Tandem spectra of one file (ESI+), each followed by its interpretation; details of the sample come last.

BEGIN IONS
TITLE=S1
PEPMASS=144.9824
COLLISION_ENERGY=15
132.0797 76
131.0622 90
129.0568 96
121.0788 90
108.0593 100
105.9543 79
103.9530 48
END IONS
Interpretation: Tentative composition C5H2N2NaS+. A better scan would help confirm this. Much of the strong signal is not assigned to this ion. Retention 12.4 min.

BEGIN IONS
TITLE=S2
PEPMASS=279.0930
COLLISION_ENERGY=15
202.0471 11
201.0469 100 C12H10OP+ loss of C6H6
173.0507 17
171.0397 18
171.0336 20
154.0790 16
148.1138 8
134.1000 15
134.0956 14
106.0659 13
END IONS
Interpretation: Tentatively Triphenylphosphine oxide, O=P(c1ccccc1)(c1ccccc1)c1ccccc1 (C18H15OP, [M+H]+). Likely class: Benzene and substituted derivatives. Estimated probability 0.62. Retention 12.5 min.
Possible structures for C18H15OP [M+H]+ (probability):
- Triphenylphosphine oxide, O=P(c1ccccc1)(c1ccccc1)c1ccccc1 (0.62)
- not listed (0.38)

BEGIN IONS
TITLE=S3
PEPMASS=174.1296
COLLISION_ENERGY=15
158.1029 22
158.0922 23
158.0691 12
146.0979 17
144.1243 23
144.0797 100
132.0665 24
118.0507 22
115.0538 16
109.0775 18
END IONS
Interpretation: Unknown. The spectrum may be mixed. Retention 12.5 min.

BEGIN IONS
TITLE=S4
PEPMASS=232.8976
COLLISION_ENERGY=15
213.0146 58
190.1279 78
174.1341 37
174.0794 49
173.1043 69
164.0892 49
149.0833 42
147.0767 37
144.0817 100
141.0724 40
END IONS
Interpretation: No confident match or formula. The spectrum may be mixed. Retention 12.6 min.

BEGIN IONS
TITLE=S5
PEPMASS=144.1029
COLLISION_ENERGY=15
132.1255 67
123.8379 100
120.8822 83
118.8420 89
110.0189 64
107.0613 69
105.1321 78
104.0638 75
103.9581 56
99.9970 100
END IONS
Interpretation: Tentative composition C7H14NO2+. A better scan would help confirm this. Much of the strong signal is not assigned to this ion. The spectrum may be mixed. Retention 12.7 min.

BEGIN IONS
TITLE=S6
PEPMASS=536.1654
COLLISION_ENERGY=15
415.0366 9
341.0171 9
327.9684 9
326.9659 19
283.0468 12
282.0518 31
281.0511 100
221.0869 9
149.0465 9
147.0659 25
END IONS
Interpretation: Reads as siloxane background ion. Estimated probability 0.95. The spectrum may be mixed. Retention 12.9 min.

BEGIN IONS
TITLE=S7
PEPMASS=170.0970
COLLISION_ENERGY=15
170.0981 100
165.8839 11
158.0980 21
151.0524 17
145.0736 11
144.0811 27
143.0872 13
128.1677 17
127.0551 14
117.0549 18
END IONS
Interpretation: The ion is C12H12N+. A better scan would help confirm this. Retention 13.0 min.

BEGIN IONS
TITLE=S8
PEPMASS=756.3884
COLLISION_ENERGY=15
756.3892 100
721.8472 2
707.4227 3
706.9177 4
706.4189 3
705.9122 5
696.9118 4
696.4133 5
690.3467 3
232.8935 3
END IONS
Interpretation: Reads as multiply charged ion. Another ion of the same compound would help confirm this. Estimated probability 0.90. The spectrum may be mixed. Retention 13.2 min.

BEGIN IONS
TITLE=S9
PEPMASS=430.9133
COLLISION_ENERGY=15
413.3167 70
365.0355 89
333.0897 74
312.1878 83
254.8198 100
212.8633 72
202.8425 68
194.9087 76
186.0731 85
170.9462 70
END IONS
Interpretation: Probably not a sample metabolite as such: salt cluster ion, C6O6F9Na4+. A better scan would help confirm this. Estimated probability 0.89. Retention 13.4 min.

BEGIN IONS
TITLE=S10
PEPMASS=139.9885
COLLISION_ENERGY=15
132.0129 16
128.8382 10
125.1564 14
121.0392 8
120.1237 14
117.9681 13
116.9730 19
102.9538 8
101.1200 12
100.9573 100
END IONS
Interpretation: Reads as inorganic or metal-containing ion. A better scan would help confirm this. Estimated probability 0.78. Retention 13.4 min.

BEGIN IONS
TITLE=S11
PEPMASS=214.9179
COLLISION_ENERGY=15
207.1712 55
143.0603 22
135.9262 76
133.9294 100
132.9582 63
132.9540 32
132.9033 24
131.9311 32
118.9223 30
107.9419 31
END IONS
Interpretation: Reads as inorganic or metal-containing ion. A better scan would help confirm this. Estimated probability 0.78. Retention 13.4 min.

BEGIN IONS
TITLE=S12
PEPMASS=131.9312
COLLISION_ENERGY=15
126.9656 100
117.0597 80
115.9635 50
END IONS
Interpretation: Reads as inorganic or metal-containing ion. A better scan would help confirm this. Estimated probability 0.77. The spectrum may be mixed. Retention 13.5 min.

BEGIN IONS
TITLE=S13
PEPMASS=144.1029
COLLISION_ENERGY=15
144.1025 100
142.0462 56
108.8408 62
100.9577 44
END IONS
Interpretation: Tentative composition C7H14NO2+. A better scan would help confirm this. Much of the strong signal is not assigned to this ion. The spectrum may be mixed. Retention 13.6 min.

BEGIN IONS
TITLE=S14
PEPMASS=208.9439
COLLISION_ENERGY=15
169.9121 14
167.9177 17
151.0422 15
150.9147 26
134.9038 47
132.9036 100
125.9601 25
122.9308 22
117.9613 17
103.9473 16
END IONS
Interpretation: Reads as inorganic or metal-containing ion. A better scan would help confirm this. Estimated probability 0.78. Retention 13.7 min.

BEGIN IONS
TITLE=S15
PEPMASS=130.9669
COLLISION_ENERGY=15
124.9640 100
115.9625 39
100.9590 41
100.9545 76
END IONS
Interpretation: Reads as inorganic or metal-containing ion. A better scan would help confirm this. Estimated probability 0.78. Retention 13.7 min.

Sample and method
Mass spectrometer: Waters SYNAPT G2-S
